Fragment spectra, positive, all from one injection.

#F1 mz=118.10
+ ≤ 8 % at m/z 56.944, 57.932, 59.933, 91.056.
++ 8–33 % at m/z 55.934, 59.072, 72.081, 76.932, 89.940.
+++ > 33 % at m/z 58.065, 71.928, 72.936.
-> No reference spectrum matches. No formula scored well. It comes off at 3.0 min.

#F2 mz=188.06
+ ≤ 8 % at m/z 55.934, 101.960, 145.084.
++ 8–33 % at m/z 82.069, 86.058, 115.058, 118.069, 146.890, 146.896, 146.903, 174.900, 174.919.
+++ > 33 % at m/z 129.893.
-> Reads as inorganic or metal-containing ion. This scan alone may not settle the call. It comes off at 3.0 min.

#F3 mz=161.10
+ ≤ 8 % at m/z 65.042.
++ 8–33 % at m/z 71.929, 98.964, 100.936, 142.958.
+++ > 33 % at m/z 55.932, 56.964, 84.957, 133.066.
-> Reads as inorganic or metal-containing ion. This scan alone may not settle the call. The spectrum may be mixed. It comes off at 3.0 min.

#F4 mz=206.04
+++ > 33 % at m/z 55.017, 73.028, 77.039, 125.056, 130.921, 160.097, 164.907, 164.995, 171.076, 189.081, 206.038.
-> Reads as inorganic or metal-containing ion. This scan alone may not settle the call. It comes off at 3.0 min.

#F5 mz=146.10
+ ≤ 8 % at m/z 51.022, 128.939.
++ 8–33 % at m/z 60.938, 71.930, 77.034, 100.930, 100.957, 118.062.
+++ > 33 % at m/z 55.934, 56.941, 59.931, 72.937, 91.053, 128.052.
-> Reads as inorganic or metal-containing ion. It comes off at 3.0 min.

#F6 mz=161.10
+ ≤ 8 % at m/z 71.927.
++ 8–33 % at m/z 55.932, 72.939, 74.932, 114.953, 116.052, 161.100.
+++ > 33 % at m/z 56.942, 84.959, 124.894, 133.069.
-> Reads as inorganic or metal-containing ion. It comes off at 3.0 min.

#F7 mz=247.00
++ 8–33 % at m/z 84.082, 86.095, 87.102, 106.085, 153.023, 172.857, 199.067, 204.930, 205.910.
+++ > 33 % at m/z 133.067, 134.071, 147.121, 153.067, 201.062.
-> Reads as inorganic or metal-containing ion. This scan alone may not settle the call. It comes off at 3.0 min.

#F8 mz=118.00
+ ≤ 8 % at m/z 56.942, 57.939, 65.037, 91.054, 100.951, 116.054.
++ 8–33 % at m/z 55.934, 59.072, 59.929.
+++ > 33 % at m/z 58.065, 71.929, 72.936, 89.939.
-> Reads as inorganic or metal-containing ion. It comes off at 3.0 min.

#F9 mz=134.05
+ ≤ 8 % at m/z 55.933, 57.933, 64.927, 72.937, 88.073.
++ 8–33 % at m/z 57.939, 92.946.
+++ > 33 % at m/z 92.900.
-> Reads as inorganic or metal-containing ion. It comes off at 3.0 min.

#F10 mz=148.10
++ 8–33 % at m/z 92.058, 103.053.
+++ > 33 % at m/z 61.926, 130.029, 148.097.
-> Reads as inorganic or metal-containing ion. This scan alone may not settle the call. It comes off at 3.0 min.

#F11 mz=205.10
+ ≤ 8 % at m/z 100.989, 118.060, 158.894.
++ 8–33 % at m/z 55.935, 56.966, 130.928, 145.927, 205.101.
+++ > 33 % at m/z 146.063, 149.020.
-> Reads as inorganic or metal-containing ion. This scan alone may not settle the call. It comes off at 3.0 min.

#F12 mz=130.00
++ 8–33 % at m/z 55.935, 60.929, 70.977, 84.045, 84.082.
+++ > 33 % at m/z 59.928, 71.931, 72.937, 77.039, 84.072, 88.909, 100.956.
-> Reads as inorganic or metal-containing ion. This scan alone may not settle the call. It comes off at 3.0 min.

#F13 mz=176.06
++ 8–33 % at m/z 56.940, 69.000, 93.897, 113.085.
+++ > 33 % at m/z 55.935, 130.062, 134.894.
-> Reads as inorganic or metal-containing ion. This scan alone may not settle the call. It comes off at 3.0 min.

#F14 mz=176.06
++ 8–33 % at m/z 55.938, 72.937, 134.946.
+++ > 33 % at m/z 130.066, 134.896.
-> Reads as inorganic or metal-containing ion. This scan alone may not settle the call. It comes off at 3.0 min.

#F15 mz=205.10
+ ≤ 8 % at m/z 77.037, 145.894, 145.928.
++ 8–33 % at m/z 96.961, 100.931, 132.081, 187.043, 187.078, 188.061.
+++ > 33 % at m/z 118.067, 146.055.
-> Reads as inorganic or metal-containing ion. This scan alone may not settle the call. It comes off at 3.0 min.

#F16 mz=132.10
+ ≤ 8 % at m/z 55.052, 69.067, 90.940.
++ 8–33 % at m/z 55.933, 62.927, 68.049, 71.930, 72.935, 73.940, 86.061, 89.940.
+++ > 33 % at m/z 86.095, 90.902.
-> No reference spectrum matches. No formula scored well. The spectrum may be mixed. It comes off at 3.0 min.

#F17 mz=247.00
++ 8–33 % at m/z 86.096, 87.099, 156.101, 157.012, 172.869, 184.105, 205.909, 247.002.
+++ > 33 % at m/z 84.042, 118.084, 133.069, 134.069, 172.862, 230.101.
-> Reads as inorganic or metal-containing ion. This scan alone may not settle the call. It comes off at 3.0 min.

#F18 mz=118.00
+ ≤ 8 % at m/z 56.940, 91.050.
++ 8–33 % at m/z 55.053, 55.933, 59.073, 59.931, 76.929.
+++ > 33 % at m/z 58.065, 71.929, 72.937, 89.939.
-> Reads as inorganic or metal-containing ion. It comes off at 3.0 min.

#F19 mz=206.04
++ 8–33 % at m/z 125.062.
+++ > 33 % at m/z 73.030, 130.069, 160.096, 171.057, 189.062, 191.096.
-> Reads as siloxane background ion. This scan alone may not settle the call. The spectrum may be mixed. It comes off at 3.0 min.

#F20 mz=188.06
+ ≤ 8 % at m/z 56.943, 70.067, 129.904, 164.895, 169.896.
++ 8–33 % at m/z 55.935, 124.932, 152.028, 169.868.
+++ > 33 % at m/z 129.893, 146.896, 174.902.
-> Reads as inorganic or metal-containing ion. The spectrum may be mixed. It comes off at 3.0 min.

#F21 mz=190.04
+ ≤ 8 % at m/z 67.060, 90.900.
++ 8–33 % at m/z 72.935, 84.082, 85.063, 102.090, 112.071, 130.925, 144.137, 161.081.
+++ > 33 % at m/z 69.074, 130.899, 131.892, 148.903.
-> Reads as inorganic or metal-containing ion. This scan alone may not settle the call. It comes off at 3.0 min.

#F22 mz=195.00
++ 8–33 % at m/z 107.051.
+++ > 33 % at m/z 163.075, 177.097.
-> Reads as inorganic or metal-containing ion. This scan alone may not settle the call. It comes off at 3.0 min.

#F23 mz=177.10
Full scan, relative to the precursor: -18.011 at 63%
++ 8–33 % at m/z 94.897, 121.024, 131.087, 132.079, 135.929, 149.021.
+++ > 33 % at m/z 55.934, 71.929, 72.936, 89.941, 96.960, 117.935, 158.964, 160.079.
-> Reads as inorganic or metal-containing ion. It comes off at 3.0 min.

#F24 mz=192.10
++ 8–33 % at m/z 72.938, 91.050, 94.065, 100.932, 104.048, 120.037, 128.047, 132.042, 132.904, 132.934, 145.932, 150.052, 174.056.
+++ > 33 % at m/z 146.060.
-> Reads as inorganic or metal-containing ion. This scan alone may not settle the call. It comes off at 3.0 min.

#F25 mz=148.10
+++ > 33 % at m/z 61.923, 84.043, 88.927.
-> Reads as inorganic or metal-containing ion. This scan alone may not settle the call. It comes off at 3.0 min.

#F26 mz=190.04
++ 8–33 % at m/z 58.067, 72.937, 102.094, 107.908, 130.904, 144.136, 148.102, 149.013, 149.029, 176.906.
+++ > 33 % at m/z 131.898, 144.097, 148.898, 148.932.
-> Reads as inorganic or metal-containing ion. This scan alone may not settle the call. It comes off at 3.0 min.

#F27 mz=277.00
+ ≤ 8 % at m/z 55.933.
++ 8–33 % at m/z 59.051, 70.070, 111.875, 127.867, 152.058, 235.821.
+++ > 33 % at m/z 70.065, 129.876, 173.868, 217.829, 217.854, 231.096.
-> Reads as inorganic or metal-containing ion. This scan alone may not settle the call. It comes off at 3.0 min.

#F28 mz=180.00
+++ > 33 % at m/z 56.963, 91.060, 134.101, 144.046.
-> Reads as inorganic or metal-containing ion. This scan alone may not settle the call. It comes off at 3.0 min.

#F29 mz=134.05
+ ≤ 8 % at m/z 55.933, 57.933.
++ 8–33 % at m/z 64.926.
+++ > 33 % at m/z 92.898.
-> Reads as inorganic or metal-containing ion. It comes off at 3.0 min.

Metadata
Organism or sample type: Mus musculus
MS platform: ABI Sciex 5600 TripleTOF
Preparation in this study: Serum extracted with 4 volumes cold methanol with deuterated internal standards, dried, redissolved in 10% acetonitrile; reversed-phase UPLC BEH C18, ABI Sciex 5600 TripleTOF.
Sample: treatment: PCB126; material: serum; genotype: wild type; chromatography: Reversed phase; ACQUITY UPLC BEH C18 (100 x 2.1mm,1.7um)
Title: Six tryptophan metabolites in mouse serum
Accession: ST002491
